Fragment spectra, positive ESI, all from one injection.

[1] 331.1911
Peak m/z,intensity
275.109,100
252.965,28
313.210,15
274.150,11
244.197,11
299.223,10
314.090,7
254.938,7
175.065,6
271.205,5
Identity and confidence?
Ion formula probably C18H28NaO4+. Another ion of the same compound would help confirm this. Some main peaks are unassigned, so the spectrum may be mixed. Retention time: 11.0 min.

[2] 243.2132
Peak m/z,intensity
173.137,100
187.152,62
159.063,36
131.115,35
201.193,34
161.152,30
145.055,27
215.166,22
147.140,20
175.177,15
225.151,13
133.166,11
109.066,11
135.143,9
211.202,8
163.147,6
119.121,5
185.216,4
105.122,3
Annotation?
Unknown. Retention time: 11.2 min.

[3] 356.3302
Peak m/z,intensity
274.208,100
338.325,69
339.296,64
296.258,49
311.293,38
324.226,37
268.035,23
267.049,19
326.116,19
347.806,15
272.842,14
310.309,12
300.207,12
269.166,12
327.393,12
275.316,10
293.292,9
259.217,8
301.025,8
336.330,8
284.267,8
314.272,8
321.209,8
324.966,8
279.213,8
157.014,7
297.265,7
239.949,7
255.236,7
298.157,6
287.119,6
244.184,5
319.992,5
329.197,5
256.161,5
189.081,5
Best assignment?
Unassigned. Retention time: 11.4 min.

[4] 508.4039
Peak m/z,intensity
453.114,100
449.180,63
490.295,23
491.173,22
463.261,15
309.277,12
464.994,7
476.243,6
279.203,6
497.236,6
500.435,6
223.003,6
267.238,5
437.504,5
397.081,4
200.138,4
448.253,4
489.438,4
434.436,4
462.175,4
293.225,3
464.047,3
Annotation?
Ion formula probably C30H54NO5+. Some main peaks are unassigned, so the spectrum may be mixed. Retention time: 11.7 min.

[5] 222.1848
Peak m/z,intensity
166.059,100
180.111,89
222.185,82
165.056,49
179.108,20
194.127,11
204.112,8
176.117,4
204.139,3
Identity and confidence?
Ion formula probably C12H25NNaO+. Another ion of the same compound would help confirm this. Retention time: 12.1 min.

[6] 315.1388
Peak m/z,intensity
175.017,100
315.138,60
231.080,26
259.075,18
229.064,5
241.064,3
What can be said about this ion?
Precursor loses C4H8 to 259.075. Tentative formulas, best first: C15H24O5P+ (100% of fragment height). Retention time: 12.8 min.

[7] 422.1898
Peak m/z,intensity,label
405.164,100,C27H21N2O2+ (NH3 lost)
404.257,13,
377.357,4,
362.243,4,
387.280,4,
366.080,4,
Best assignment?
Ion formula probably C27H24N3O2+. Confidence 0.61. Retention time: 13.0 min.

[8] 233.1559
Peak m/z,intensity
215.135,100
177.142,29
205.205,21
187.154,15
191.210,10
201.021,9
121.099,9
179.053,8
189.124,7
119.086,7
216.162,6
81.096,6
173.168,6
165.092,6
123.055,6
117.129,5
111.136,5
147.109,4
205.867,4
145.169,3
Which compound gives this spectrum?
Fragments with one fitting formula: 119.086 C9H11+. Retention time: 13.4 min.

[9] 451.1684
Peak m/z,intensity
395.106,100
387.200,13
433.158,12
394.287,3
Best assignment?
Precursor loses H2O to 433.158, C4H8 to 395.106. Tentative formulas, best first: C20H27N4O6S+ (69% of fragment height); C24H29NaO5P+ (69% of fragment height). Retention time: 14.0 min.

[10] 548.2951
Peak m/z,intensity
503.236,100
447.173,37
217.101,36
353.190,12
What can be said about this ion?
Precursor loses C2H7N to 503.236. Tentative formulas, best first: C26H48NO7P2+ (100% of fragment height). Retention time: 15.5 min.

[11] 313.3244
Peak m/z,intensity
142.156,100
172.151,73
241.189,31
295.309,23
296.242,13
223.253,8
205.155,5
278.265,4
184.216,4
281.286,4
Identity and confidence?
Ion formula probably C19H41N2O+. Some main peaks are unassigned, so the spectrum may be mixed. Retention time: 15.8 min.

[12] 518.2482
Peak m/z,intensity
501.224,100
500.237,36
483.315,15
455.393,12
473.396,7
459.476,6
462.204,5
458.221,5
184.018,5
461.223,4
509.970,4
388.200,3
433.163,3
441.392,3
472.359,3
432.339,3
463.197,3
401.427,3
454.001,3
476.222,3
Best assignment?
Precursor loses H2O to 500.237. Retention time: 16.0 min.

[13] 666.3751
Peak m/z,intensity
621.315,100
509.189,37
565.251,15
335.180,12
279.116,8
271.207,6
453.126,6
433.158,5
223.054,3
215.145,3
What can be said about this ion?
Tentative formulas, best first: C35H58NO7P2+ (100% of fragment height). Retention time: 16.0 min.

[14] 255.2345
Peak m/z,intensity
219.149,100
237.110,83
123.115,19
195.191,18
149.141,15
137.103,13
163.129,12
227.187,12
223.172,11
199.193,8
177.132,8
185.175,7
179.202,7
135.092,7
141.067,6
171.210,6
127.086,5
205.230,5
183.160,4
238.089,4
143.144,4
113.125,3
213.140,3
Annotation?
Unknown. Retention time: 16.1 min.

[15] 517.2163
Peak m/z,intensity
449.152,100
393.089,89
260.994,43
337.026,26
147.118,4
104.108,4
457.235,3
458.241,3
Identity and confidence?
Precursor loses C5H8 to 449.152. Tentative formulas, best first: C25H33N4O6S+ (89% of fragment height). Retention time: 16.4 min.

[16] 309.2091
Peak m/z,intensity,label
277.182,100,C17H25O3+ (CH4O lost)
221.119,51,C13H17O3+ (C5H12O lost)
193.124,40,C12H17O2+
209.119,32,C12H17O3+
249.187,25,C16H25O2+ (C2H4O2 lost)
203.108,23,
253.145,20,C14H21O4+ (C4H8 lost)
239.166,18,C14H23O3+ (C4H6O lost)
309.206,15,C18H29O4+ precursor
207.103,13,C12H15O3+
133.102,12,C10H13+
259.171,11,C17H23O2+ (CH6O2 lost)
179.108,9,C11H15O2+
177.129,8,C12H17O+
147.118,8,C11H15+
175.113,7,C12H15O+
115.040,6,C5H7O3+
199.149,6,C15H19+
217.124,5,
161.097,5,C11H13O+
163.113,4,C11H15O+
207.139,4,C13H19O2+
235.135,4,C14H19O3+ (C4H10O lost)
149.133,4,
231.176,4,
217.160,4,
221.156,3,
135.118,3,
189.129,3,
121.102,3,
Identity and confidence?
Likely formula C18H28O4 ([M+H]+, ion C18H29O4+). Confidence 0.72. Retention time: 16.4 min.

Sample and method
Sample origin: Mus musculus
Acquired on: LTQ Orbitrap Velos
Study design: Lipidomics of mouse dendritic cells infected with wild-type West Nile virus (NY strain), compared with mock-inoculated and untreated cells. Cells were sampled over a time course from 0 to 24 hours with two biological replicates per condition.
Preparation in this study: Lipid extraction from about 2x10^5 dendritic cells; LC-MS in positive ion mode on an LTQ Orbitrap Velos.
Material: dendritic cells
Time: 8 h
Method: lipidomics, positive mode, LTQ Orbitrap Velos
Treatment: West Nile virus wild type (WNV-NY)
Data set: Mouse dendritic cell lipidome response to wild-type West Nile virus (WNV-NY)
Tags: omics, proteomics, West Nile virus
